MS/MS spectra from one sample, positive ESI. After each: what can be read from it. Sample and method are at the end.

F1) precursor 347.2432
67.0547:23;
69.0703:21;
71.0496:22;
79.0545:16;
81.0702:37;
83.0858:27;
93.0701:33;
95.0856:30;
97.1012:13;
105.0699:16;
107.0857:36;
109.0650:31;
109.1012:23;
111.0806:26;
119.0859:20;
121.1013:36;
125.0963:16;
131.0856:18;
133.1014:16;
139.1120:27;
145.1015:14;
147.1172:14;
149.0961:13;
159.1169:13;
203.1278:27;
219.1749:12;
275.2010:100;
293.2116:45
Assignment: Tentatively the lipid FA 18:1;O4 (C18H34O6, [M+H]+). Confidence 0.69. It comes off at 463 s.
Peak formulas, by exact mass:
- m/z 67.0547 C5H7+
- m/z 69.0703 C5H9+
- m/z 71.0496 C4H7O+
- m/z 79.0545 C6H7+
- m/z 81.0702 C6H9+
- m/z 83.0858 C6H11+
- m/z 93.0701 C7H9+
- m/z 95.0856 C7H11+
- m/z 97.1012 C7H13+
- m/z 105.0699 C8H9+
- m/z 107.0857 C8H11+
- m/z 109.0650 C7H9O+
- m/z 109.1012 C8H13+
- m/z 111.0806 C7H11O+
- m/z 119.0859 C9H11+
- m/z 121.1013 C9H13+
- m/z 125.0963 C8H13O+
- m/z 131.0856 C10H11+
- m/z 133.1014 C10H13+
- m/z 139.1120 C9H15O+
- m/z 145.1015 C11H13+
- m/z 147.1172 C11H15+
- m/z 149.0961 C10H13O+
- m/z 159.1169 C12H15+
- m/z 203.1278 C10H19O4+
- m/z 219.1749 C15H23O+
- m/z 275.2010 C18H27O2+
- m/z 293.2116 C18H29O3+

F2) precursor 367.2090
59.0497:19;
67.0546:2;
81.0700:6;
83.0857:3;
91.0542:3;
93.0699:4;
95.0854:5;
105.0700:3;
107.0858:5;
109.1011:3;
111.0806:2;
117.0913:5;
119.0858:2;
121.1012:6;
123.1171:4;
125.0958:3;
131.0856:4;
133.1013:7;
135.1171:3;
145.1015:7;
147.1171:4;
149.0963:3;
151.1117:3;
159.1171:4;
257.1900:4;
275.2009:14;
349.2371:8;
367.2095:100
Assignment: By mass alone: 159.1171 C12H15+, 151.1117 C10H15O+, 149.0963 C10H13O+, 147.1171 C11H15+, 145.1015 C11H13+, 135.1171 C10H15+, 133.1013 C10H13+, 131.0856 C10H11+, 123.1171 C9H15+, 121.1012 C9H13+, 119.0858 C9H11+, 117.0913 C6H13O2+, 111.0806 C7H11O+, 109.1011 C8H13+, 107.0858 C8H11+, 105.0700 C8H9+, 95.0854 C7H11+, 93.0699 C7H9+, 91.0542 C7H7+, 83.0857 C6H11+, 81.0700 C6H9+, 67.0546 C5H7+, 59.0497 C3H7O+. It comes off at 464 s.

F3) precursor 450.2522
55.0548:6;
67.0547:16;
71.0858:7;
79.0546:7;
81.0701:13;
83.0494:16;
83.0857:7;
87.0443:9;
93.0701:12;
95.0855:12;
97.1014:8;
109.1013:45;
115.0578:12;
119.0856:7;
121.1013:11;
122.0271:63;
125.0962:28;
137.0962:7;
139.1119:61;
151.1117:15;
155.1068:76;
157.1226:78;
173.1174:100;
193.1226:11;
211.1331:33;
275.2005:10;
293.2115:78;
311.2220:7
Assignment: Ion C21H40NO7S+, likely [M+H]+ of C21H39NO7S; structure open. Confidence 0.87. It comes off at 468 s.
Peak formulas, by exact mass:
- m/z 55.0548 C4H7+
- m/z 67.0547 C5H7+
- m/z 71.0858 C5H11+
- m/z 79.0546 C6H7+
- m/z 81.0701 C6H9+
- m/z 83.0494 C5H7O+
- m/z 83.0857 C6H11+
- m/z 87.0443 C4H7O2+
- m/z 93.0701 C7H9+
- m/z 95.0855 C7H11+
- m/z 97.1014 C7H13+
- m/z 109.1013 C8H13+
- m/z 115.0578 C6H11S+
- m/z 119.0856 C9H11+
- m/z 121.1013 C9H13+
- m/z 122.0271 C3H8NO2S+
- m/z 125.0962 C8H13O+
- m/z 137.0962 C9H13O+
- m/z 139.1119 C9H15O+
- m/z 151.1117 C10H15O+
- m/z 155.1068 C9H15O2+
- m/z 157.1226 C9H17O2+
- m/z 173.1174 C9H17O3+
- m/z 193.1226 C12H17O2+
- m/z 211.1331 C12H19O3+
- m/z 275.2005 C18H27O2+
- m/z 293.2115 C18H29O3+
- m/z 311.2220 C18H31O4+

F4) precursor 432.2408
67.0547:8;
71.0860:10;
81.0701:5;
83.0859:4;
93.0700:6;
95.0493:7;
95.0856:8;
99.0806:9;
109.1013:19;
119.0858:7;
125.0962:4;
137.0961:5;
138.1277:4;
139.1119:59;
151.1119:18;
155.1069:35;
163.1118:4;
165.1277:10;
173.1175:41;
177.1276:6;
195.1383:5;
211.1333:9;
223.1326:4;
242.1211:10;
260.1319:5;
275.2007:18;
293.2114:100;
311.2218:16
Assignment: Tentative composition C21H38NO6S+. A better scan would help confirm this. Confidence 0.74. It comes off at 468 s.
Peak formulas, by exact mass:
- m/z 67.0547 C5H7+
- m/z 71.0860 C5H11+
- m/z 81.0701 C6H9+
- m/z 93.0700 C7H9+
- m/z 95.0493 C6H7O+
- m/z 95.0856 C7H11+
- m/z 99.0806 C6H11O+
- m/z 109.1013 C8H13+
- m/z 119.0858 C9H11+
- m/z 137.0961 C9H13O+
- m/z 139.1119 C9H15O+
- m/z 151.1119 C10H15O+
- m/z 155.1069 C9H15O2+
- m/z 165.1277 C11H17O+
- m/z 173.1175 C9H17O3+
- m/z 177.1276 C12H17O+
- m/z 195.1383 C12H19O2+
- m/z 211.1333 C12H19O3+
- m/z 223.1326 C13H19O3+
- m/z 242.1211 C12H20NO2S+
- m/z 260.1319 C12H22NO3S+
- m/z 275.2007 C18H27O2+
- m/z 293.2114 C18H29O3+
- m/z 311.2218 C18H31O4+

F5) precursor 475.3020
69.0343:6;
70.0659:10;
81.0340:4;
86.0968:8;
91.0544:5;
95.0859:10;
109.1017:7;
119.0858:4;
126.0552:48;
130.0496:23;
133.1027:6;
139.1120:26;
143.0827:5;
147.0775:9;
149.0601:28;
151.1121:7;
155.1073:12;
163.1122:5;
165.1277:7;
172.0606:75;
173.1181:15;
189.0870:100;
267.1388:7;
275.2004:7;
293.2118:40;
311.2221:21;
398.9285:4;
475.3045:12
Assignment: By mass alone: 173.1181 C9H17O3+, 165.1277 C11H17O+, 155.1073 C9H15O2+, 151.1121 C10H15O+, 139.1120 C9H15O+, 130.0496 C5H8NO3+, 126.0552 C6H8NO2+, 109.1017 C8H13+, 95.0859 C7H11+, 86.0968 C5H12N+. It comes off at 469 s.

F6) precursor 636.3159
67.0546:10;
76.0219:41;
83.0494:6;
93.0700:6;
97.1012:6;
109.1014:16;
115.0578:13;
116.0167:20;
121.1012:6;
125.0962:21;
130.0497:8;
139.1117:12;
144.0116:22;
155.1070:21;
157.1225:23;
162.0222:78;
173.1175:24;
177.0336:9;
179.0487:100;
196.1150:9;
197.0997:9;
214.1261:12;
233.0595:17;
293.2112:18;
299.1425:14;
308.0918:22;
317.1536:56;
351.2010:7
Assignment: Ion C28H50N3O11S+, likely [M+H]+ of C28H49N3O11S; structure open. Likely class: Carboxylic acids and derivatives. Confidence 0.76. It comes off at 469 s.
Peak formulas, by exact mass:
- m/z 67.0546 C5H7+
- m/z 76.0219 C2H6NS+
- m/z 83.0494 C5H7O+
- m/z 93.0700 C7H9+
- m/z 97.1012 C7H13+
- m/z 109.1014 C8H13+
- m/z 115.0578 C6H11S+
- m/z 116.0167 C4H6NOS+
- m/z 121.1012 C9H13+
- m/z 125.0962 C8H13O+
- m/z 130.0497 C5H8NO3+
- m/z 139.1117 C9H15O+
- m/z 144.0116 C5H6NO2S+
- m/z 155.1070 C9H15O2+
- m/z 157.1225 C9H17O2+
- m/z 162.0222 C5H8NO3S+
- m/z 173.1175 C9H17O3+
- m/z 196.1150 C11H18NS+
- m/z 197.0997 C11H17OS+
- m/z 214.1261 C11H20NOS+
- m/z 293.2112 C18H29O3+
- m/z 351.2010 C16H31O8+

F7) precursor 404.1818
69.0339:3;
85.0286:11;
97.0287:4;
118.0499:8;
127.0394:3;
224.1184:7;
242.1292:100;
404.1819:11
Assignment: Ion C20H26N3O6+, likely [M+H]+ of C20H25N3O6; structure open. Confidence 0.76. It comes off at 470 s.
Peak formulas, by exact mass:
- m/z 85.0286 C4H5O2+
- m/z 97.0287 C5H5O2+
- m/z 118.0499 C4H8NO3+
- m/z 224.1184 C14H14N3+
- m/z 242.1292 C14H16N3O+
- m/z 404.1819 C20H26N3O6+ (precursor)

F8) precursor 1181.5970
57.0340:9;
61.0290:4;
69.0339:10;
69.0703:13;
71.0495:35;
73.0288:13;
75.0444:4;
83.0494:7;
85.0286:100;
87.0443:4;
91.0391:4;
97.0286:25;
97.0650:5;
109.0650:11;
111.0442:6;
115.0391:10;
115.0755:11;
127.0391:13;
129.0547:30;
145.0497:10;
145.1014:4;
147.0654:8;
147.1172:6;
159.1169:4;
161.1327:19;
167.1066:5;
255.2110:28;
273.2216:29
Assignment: [M+H]+ of C56H92O26; a weak lead is CC1CCC2(OC1)OC1CC3C4CCC5CC(OC6OC(CO)C(OC7OC(CO)C(O)C(OC8OCC(O)C(O)C8O)C7OC7OC(CO)C(O)C(O)C7O)C(O)C6OC6OC(C)C(O)C(O)C6O)CCC5(C)C4CCC3(C)C1C2C or something close to it. Likely class: Steroids and steroid derivatives. Confidence 0.53. It comes off at 471 s.
Peak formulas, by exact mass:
- m/z 57.0340 C3H5O+
- m/z 61.0290 C2H5O2+
- m/z 69.0339 C4H5O+
- m/z 69.0703 C5H9+
- m/z 71.0495 C4H7O+
- m/z 73.0288 C3H5O2+
- m/z 83.0494 C5H7O+
- m/z 85.0286 C4H5O2+
- m/z 87.0443 C4H7O2+
- m/z 91.0391 C3H7O3+
- m/z 97.0286 C5H5O2+
- m/z 97.0650 C6H9O+
- m/z 109.0650 C7H9O+
- m/z 111.0442 C6H7O2+
- m/z 115.0391 C5H7O3+
- m/z 115.0755 C6H11O2+
- m/z 127.0391 C6H7O3+
- m/z 129.0547 C6H9O3+
- m/z 145.0497 C6H9O4+
- m/z 145.1014 C11H13+
- m/z 147.0654 C6H11O4+
- m/z 147.1172 C11H15+
- m/z 161.1327 C12H17+
- m/z 167.1066 C10H15O2+
- m/z 255.2110 C19H27+
- m/z 273.2216 C19H29O+

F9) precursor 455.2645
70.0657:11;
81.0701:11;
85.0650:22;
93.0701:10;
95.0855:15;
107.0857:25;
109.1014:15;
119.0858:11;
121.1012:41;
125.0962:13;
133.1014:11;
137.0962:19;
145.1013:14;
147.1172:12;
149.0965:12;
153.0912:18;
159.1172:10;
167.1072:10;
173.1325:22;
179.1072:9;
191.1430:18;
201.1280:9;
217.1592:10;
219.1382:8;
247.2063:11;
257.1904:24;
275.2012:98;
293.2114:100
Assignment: Precursor loses C6H10O5 to 293.2114, C6H12O6 to 275.2012. By mass alone: 173.1325 C13H17+, 167.1072 C10H15O2+, 159.1172 C12H15+, 149.0965 C10H13O+, 147.1172 C11H15+, 145.1013 C11H13+, 137.0962 C9H13O+, 133.1014 C10H13+, 125.0962 C8H13O+, 121.1012 C9H13+, 119.0858 C9H11+, 109.1014 C8H13+, 107.0857 C8H11+, 95.0855 C7H11+, 93.0701 C7H9+, 85.0650 C5H9O+, 81.0701 C6H9+, 70.0657 C4H8N+. It comes off at 475 s.

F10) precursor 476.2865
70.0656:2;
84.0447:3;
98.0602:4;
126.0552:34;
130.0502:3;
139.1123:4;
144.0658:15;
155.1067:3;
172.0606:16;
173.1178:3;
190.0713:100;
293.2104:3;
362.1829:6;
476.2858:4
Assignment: By mass alone: 144.0658 C6H10NO3+, 126.0552 C6H8NO2+. It comes off at 478 s.

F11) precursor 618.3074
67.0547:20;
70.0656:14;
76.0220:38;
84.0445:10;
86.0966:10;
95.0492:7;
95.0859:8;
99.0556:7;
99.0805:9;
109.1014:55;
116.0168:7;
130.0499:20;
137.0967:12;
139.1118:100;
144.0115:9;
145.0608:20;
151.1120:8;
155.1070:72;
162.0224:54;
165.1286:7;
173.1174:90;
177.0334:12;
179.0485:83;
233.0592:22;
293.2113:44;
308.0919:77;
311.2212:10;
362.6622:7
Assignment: Ion C28H48N3O10S+, likely [M+H]+ of C28H47N3O10S; structure open. Likely class: Carboxylic acids and derivatives. Confidence 0.71. It comes off at 480 s.
Peak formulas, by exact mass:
- m/z 67.0547 C5H7+
- m/z 70.0656 C4H8N+
- m/z 76.0220 C2H6NS+
- m/z 84.0445 C4H6NO+
- m/z 86.0966 C5H12N+
- m/z 95.0492 C6H7O+
- m/z 95.0859 C7H11+
- m/z 99.0556 C4H7N2O+
- m/z 99.0805 C6H11O+
- m/z 109.1014 C8H13+
- m/z 116.0168 C4H6NOS+
- m/z 130.0499 C5H8NO3+
- m/z 137.0967 C9H13O+
- m/z 139.1118 C9H15O+
- m/z 144.0115 C5H6NO2S+
- m/z 145.0608 C5H9N2O3+
- m/z 151.1120 C10H15O+
- m/z 155.1070 C9H15O2+
- m/z 162.0224 C5H8NO3S+
- m/z 173.1174 C9H17O3+
- m/z 293.2113 C18H29O3+
- m/z 311.2212 C18H31O4+

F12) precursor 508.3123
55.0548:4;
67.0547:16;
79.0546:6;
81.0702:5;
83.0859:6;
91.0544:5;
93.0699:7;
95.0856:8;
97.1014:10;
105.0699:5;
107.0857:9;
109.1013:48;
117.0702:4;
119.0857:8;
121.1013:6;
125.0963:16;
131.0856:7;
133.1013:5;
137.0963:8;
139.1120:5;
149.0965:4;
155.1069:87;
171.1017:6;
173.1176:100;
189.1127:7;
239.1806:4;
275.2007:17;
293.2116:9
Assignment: Tentative composition C24H46NO10+. Confidence 0.78. It comes off at 489 s.
Peak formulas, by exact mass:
- m/z 67.0547 C5H7+
- m/z 79.0546 C6H7+
- m/z 81.0702 C6H9+
- m/z 83.0859 C6H11+
- m/z 91.0544 C7H7+
- m/z 93.0699 C7H9+
- m/z 95.0856 C7H11+
- m/z 97.1014 C7H13+
- m/z 105.0699 C8H9+
- m/z 107.0857 C8H11+
- m/z 109.1013 C8H13+
- m/z 119.0857 C9H11+
- m/z 121.1013 C9H13+
- m/z 125.0963 C8H13O+
- m/z 131.0856 C10H11+
- m/z 133.1013 C10H13+
- m/z 137.0963 C9H13O+
- m/z 139.1120 C9H15O+
- m/z 155.1069 C9H15O2+
- m/z 171.1017 C9H15O3+
- m/z 173.1176 C9H17O3+
- m/z 189.1127 C9H17O4+
- m/z 239.1806 C18H23+
- m/z 275.2007 C18H27O2+

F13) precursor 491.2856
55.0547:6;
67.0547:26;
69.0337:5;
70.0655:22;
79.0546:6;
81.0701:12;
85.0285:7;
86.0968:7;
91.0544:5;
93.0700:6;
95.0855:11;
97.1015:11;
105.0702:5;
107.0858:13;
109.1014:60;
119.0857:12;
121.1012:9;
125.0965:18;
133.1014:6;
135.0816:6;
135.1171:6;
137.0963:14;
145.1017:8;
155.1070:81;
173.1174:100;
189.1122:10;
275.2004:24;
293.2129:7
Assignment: By mass alone: 173.1174 C9H17O3+, 155.1070 C9H15O2+, 145.1017 C11H13+, 137.0963 C9H13O+, 135.1171 C10H15+, 133.1014 C10H13+, 125.0965 C8H13O+, 121.1012 C9H13+, 119.0857 C9H11+, 109.1014 C8H13+, 107.0858 C8H11+, 105.0702 C8H9+, 97.1015 C7H13+, 95.0855 C7H11+, 93.0700 C7H9+, 91.0544 C7H7+, 86.0968 C5H12N+, 85.0285 C4H5O2+, 81.0701 C6H9+, 79.0546 C6H7+, 70.0655 C4H8N+, 67.0547 C5H7+, 55.0547 C4H7+. It comes off at 490 s.

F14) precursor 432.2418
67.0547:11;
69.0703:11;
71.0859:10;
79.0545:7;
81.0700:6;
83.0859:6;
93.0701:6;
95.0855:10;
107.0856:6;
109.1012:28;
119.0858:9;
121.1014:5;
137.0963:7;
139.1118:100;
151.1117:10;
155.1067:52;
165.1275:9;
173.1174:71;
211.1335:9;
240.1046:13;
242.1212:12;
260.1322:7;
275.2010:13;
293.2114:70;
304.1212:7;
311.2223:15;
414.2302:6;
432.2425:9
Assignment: Tentative composition C21H38NO6S+. This ion alone may not settle the call. Confidence 0.81. It comes off at 492 s.
Peak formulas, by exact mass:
- m/z 67.0547 C5H7+
- m/z 69.0703 C5H9+
- m/z 71.0859 C5H11+
- m/z 79.0545 C6H7+
- m/z 81.0700 C6H9+
- m/z 83.0859 C6H11+
- m/z 93.0701 C7H9+
- m/z 95.0855 C7H11+
- m/z 107.0856 C8H11+
- m/z 109.1012 C8H13+
- m/z 119.0858 C9H11+
- m/z 121.1014 C9H13+
- m/z 137.0963 C9H13O+
- m/z 139.1118 C9H15O+
- m/z 151.1117 C10H15O+
- m/z 155.1067 C9H15O2+
- m/z 165.1275 C11H17O+
- m/z 173.1174 C9H17O3+
- m/z 211.1335 C12H19O3+
- m/z 240.1046 C12H18NO2S+
- m/z 242.1212 C12H20NO2S+
- m/z 260.1322 C12H22NO3S+
- m/z 275.2010 C18H27O2+
- m/z 293.2114 C18H29O3+
- m/z 304.1212 C13H22NO5S+
- m/z 311.2223 C18H31O4+
- m/z 414.2302 C21H36NO5S+
- m/z 432.2425 C21H38NO6S+ (precursor)

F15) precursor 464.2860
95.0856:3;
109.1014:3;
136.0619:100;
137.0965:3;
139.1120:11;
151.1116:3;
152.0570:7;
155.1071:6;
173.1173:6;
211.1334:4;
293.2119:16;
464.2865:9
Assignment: Ion C23H38N5O5+, likely [M+H]+ of C23H37N5O5; structure open. Confidence 0.72. It comes off at 492 s.
Peak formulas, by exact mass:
- m/z 136.0619 C5H6N5+
- m/z 139.1120 C9H15O+
- m/z 152.0570 C5H6N5O+
- m/z 155.1071 C9H15O2+
- m/z 173.1173 C9H17O3+
- m/z 293.2119 C18H29O3+
- m/z 464.2865 C23H38N5O5+ (precursor)

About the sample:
Sample origin: Bacteroides thetaiotaomicron
MS platform: Q Exactive
Sample metadata: time: 0 h; method: C18 reverse phase, positive mode, Q Exactive; treatment: Tomato extract; strain: VPI-5482; extract: C18 SPE, methanol-water (1:1); medium: PSB
Data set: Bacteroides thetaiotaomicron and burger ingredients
